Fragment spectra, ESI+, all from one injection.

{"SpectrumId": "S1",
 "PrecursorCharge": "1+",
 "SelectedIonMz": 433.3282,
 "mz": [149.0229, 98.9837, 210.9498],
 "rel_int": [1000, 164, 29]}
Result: Ion formula probably C27H45O4+. Estimated probability 0.58. It comes off at 2729 s.
Peak assignments: 149.0229 = C8H5O3+
Possible structures for C27H44O4 [M+H]+ (probability): 2-O-decyl 1-O-nonyl benzene-1,2-dicarboxylate, CCCCCCCCCCOC(=O)c1ccccc1C(=O)OCCCCCCCCC, p=0.16; not listed, p=0.84

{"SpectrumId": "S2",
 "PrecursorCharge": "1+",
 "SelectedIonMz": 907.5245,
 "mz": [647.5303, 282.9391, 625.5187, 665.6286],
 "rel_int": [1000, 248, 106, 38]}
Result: Likely formula C47H81O13P ([M+Na]+, ion C47H81NaO13P+). A better scan would help confirm this. Estimated probability 0.91. It comes off at 2741 s.
Peak assignments: 625.5187 = C41H69O4+

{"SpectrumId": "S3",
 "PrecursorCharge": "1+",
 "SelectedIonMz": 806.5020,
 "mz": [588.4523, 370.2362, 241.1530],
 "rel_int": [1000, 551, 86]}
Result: Likely formula C48H69N3O6 ([M+Na]+, ion C48H69N3NaO6+). Class: Benzene and substituted derivatives. A better scan would help confirm this. Estimated probability 0.75. It comes off at 2753 s.
Peak assignments: 370.2362 = C23H32NO3+
Possible structures for C48H69N3O6 [M+Na]+ (probability): Irganox 3114, CC(C)(C)c1cc(Cn2c(=O)n(Cc3cc(C(C)(C)C)c(O)c(C(C)(C)C)c3)c(=O)n(Cc3cc(C(C)(C)C)c(O)c(C(C)(C)C)c3)c2=O)cc(C(C)(C)C)c1O, p=0.30; not listed, p=0.70

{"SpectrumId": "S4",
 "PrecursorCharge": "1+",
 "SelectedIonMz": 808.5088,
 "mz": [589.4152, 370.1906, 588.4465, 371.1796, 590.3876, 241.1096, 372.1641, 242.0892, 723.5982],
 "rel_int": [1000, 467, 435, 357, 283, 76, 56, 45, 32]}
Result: Ion formula probably C48H69N3NaO6+. What was isolated is the M+2 isotope of that ion. Estimated probability 0.62. It comes off at 2761 s.

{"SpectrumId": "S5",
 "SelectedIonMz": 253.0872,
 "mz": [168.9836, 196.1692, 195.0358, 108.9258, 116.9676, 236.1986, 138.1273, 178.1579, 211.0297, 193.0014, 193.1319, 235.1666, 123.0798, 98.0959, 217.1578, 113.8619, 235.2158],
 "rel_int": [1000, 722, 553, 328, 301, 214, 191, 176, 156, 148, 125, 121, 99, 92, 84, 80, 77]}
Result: Small ions: 123.0798 C8H11O+. It comes off at 2782 s.

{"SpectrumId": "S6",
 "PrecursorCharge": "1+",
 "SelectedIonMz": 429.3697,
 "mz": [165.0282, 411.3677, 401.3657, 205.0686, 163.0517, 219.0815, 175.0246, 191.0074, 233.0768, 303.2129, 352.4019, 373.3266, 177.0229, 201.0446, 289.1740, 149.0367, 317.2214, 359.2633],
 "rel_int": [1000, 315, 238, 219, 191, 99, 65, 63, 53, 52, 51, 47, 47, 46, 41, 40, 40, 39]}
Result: The ion is C29H49O2+. A better scan would help confirm this. Much of the strong signal is not assigned to this ion. It comes off at 2801 s.

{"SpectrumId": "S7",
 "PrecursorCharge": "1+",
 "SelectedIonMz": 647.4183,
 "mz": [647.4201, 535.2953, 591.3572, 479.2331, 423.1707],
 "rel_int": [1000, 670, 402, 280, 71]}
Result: Precursor loses C4H8 to 591.3572. Formula candidates: C30H63O14+ (93% of fragment height). It comes off at 2802 s.

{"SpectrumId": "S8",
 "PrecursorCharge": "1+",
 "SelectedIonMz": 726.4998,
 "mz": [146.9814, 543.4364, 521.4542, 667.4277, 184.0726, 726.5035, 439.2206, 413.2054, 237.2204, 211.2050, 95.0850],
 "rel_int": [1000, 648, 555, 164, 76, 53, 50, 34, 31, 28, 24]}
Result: Likely formula C38H74NO8P ([M+Na]+, ion C38H74NNaO8P+). Estimated probability 0.87. It comes off at 2816 s.
Peak assignments: 146.9814 = C2H5NaO4P+; 439.2206 = C21H37NaO6P+; 543.4364 = C33H60NaO4+; 667.4277 = C35H65NaO8P+; 726.5035 = C38H74NNaO8P+ precursor

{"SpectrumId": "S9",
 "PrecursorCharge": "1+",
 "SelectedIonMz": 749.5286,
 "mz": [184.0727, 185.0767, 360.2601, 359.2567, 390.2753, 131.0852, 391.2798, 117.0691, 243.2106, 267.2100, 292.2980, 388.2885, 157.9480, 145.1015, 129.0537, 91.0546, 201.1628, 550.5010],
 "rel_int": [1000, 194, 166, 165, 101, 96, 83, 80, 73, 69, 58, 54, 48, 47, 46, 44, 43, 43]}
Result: Small ions: 131.0852 C10H11+, 117.0691 C9H9+. It comes off at 2843 s.

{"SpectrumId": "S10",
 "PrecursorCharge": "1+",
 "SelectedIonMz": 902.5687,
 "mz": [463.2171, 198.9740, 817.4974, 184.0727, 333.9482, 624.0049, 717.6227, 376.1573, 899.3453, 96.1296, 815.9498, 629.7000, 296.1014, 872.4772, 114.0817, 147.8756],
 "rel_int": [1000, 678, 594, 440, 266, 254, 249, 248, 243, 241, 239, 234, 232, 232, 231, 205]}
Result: Ion formula probably C47H85NO13P+. A better scan would help confirm this. Estimated probability 0.72. It comes off at 2858 s.
Peak assignments: 184.0727 = C5H15NO4P+; 817.4974 = C46H74O10P+

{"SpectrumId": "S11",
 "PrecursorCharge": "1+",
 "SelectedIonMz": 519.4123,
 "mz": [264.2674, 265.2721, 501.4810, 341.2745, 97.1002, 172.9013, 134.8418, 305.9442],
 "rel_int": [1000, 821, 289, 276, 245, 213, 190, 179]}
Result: Ion formula probably C31H55N2O4+. It comes off at 2861 s.

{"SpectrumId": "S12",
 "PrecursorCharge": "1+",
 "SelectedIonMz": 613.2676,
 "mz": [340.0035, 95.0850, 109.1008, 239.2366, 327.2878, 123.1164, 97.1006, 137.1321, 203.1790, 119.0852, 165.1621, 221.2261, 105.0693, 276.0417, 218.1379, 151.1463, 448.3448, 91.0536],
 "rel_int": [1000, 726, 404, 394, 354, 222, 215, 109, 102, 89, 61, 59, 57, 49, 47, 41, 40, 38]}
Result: Small ions: 137.1321 C10H17+, 123.1164 C9H15+, 119.0852 C9H11+, 109.1008 C8H13+, 105.0693 C8H9+, 97.1006 C7H13+, 95.0850 C7H11+. It comes off at 2879 s.

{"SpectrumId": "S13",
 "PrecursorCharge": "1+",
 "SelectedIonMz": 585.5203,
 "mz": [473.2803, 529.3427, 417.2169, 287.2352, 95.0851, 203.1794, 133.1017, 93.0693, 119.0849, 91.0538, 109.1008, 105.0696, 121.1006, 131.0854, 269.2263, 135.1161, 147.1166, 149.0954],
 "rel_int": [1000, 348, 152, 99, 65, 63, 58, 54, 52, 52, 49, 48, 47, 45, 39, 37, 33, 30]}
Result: Ion formula probably C39H69O3+. Another ion of the same compound would help confirm this. Much of the strong signal is not assigned to this ion. It comes off at 2893 s.

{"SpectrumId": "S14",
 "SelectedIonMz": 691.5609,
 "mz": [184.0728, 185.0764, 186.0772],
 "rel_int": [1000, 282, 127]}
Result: Reads as inorganic or metal-containing ion. A better scan would help confirm this. Estimated probability 0.78. It comes off at 2896 s.

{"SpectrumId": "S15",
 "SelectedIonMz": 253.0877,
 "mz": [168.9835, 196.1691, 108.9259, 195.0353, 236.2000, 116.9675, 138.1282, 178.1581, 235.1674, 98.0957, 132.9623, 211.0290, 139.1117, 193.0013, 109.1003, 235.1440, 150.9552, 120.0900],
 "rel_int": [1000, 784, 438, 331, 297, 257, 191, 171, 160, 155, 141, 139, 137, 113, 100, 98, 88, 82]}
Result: Small ions: 139.1117 C9H15O+, 109.1003 C8H13+. It comes off at 2899 s.

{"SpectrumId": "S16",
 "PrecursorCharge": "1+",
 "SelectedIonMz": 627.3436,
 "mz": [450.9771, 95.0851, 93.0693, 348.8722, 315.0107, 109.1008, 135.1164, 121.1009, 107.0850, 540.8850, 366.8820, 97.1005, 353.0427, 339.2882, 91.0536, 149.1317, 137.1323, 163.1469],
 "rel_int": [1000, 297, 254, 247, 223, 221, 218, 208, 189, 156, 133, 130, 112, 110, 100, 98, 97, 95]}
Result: Small ions: 149.1317 C11H17+, 137.1323 C10H17+, 135.1164 C10H15+, 121.1009 C9H13+, 109.1008 C8H13+, 107.0850 C8H11+, 97.1005 C7H13+, 95.0851 C7H11+, 93.0693 C7H9+, 91.0536 C7H7+. It comes off at 2910 s.

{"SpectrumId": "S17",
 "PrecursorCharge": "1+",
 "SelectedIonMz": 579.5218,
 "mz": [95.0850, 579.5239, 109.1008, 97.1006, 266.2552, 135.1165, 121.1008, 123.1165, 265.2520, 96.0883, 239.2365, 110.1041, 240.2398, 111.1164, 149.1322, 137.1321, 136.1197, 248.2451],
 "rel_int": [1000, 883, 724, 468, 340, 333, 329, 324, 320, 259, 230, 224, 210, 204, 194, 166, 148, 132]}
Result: Small ions: 149.1322 C11H17+, 137.1321 C10H17+, 135.1165 C10H15+, 123.1165 C9H15+, 121.1008 C9H13+, 111.1164 C8H15+, 109.1008 C8H13+, 97.1006 C7H13+, 95.0850 C7H11+. It comes off at 2939 s.

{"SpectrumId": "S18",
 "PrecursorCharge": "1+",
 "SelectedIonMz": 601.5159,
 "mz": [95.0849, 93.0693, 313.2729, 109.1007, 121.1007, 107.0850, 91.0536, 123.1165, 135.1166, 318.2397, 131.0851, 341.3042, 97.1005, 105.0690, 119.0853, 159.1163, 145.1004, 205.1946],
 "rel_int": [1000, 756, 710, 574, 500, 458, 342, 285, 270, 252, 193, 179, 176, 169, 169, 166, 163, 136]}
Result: Ion formula probably C39H69O4+. It comes off at 2945 s.
Peak assignments: 91.0536 = C7H7+; 93.0693 = C7H9+; 95.0849 = C7H11+; 97.1005 = C7H13+; 105.0690 = C8H9+; 107.0850 = C8H11+; 109.1007 = C8H13+; 119.0853 = C9H11+; 121.1007 = C9H13+; 123.1165 = C9H15+; 131.0851 = C10H11+; 135.1166 = C10H15+; 145.1004 = C11H13+; 159.1163 = C12H15+; 205.1946 = C15H25+; 313.2729 = C19H37O3+; 341.3042 = C21H41O3+

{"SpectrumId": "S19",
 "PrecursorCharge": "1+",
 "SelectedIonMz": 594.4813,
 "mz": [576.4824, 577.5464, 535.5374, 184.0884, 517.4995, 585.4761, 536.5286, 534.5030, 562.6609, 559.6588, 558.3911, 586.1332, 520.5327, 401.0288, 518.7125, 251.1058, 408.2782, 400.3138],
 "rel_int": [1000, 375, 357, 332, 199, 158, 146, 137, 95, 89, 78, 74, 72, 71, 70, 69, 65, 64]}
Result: The ion is C32H69NO6P+. A better scan would help confirm this. It comes off at 2964 s.

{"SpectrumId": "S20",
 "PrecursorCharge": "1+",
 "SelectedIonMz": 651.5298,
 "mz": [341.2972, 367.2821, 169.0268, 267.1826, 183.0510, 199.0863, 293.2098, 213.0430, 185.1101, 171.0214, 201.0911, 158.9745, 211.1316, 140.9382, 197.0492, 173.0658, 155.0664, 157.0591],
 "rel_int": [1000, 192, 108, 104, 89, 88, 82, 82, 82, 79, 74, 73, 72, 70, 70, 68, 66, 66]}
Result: The ion is C43H71O4+. A better scan would help confirm this. Much of the strong signal is not assigned to this ion. It comes off at 2971 s.

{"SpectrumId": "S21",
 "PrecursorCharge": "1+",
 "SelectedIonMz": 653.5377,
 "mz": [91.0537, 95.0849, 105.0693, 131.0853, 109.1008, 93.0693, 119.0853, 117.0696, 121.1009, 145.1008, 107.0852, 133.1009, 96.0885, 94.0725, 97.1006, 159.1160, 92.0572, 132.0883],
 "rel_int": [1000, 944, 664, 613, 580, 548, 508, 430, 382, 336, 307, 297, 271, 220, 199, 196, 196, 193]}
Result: Small ions: 159.1160 C12H15+, 145.1008 C11H13+, 133.1009 C10H13+, 131.0853 C10H11+, 121.1009 C9H13+, 119.0853 C9H11+, 117.0696 C9H9+, 109.1008 C8H13+, 107.0852 C8H11+, 105.0693 C8H9+, 97.1006 C7H13+, 95.0849 C7H11+, 93.0693 C7H9+, 91.0537 C7H7+. Often a marker: 91.0537 (benzyl or tropylium); isomers are possible. It comes off at 2993 s.

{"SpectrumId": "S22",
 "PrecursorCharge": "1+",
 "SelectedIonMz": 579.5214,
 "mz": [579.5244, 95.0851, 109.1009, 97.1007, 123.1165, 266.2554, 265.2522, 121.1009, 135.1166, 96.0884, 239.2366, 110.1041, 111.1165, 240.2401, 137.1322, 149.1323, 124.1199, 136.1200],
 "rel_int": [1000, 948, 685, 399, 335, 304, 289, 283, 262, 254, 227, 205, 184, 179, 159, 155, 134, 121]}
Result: Small ions: 149.1323 C11H17+, 137.1322 C10H17+, 135.1166 C10H15+, 123.1165 C9H15+, 121.1009 C9H13+, 111.1165 C8H15+, 109.1009 C8H13+, 97.1007 C7H13+, 95.0851 C7H11+. Formula candidates: C39H67N2O+ (67% of fragment height). It comes off at 3006 s.

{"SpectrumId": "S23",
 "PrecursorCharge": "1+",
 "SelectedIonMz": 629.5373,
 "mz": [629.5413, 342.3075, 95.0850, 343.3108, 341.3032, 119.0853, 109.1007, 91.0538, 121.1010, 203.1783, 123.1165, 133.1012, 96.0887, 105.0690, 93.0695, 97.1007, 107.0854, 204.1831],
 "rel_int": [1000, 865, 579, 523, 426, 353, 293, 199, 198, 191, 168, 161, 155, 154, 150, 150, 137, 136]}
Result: Small ions: 133.1012 C10H13+, 123.1165 C9H15+, 121.1010 C9H13+, 119.0853 C9H11+, 109.1007 C8H13+, 107.0854 C8H11+, 105.0690 C8H9+, 97.1007 C7H13+, 95.0850 C7H11+, 93.0695 C7H9+, 91.0538 C7H7+. Often a marker: 91.0538 (benzyl or tropylium); isomers are possible. It comes off at 3014 s.

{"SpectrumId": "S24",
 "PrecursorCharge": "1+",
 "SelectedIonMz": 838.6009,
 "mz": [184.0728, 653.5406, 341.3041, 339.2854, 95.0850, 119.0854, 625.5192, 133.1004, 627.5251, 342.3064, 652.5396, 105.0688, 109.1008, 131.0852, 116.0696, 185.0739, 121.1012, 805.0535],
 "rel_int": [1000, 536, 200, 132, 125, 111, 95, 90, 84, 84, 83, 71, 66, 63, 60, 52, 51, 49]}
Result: Small ions: 133.1004 C10H13+, 131.0852 C10H11+, 121.1012 C9H13+, 119.0854 C9H11+, 109.1008 C8H13+, 95.0850 C7H11+. It comes off at 3023 s.

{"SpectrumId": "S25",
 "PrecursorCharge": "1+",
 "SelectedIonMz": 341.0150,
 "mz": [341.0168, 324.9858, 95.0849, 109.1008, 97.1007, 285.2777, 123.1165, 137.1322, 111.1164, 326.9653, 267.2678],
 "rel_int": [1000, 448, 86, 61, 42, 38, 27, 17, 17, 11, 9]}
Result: Small ions: 123.1165 C9H15+, 109.1008 C8H13+, 97.1007 C7H13+, 95.0849 C7H11+. Formula candidates: C18H14BrO2+ (62% of fragment height); C10H13O11S+ (65% of fragment height); C14H14ClN2O2S2+ (65% of fragment height). It comes off at 3052 s.

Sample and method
Species: Homo sapiens
Instrument: LTQ Orbitrap Velos
Sample: method: lipidomics, positive mode; material: Calu-3 2B4 cells; treatment: MERS-CoV expressing RFP infection; time: 3 hours
Data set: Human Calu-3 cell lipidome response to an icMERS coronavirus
Tags: omics, lipidomics, MERS-CoV, CoronaMassKB
Accession: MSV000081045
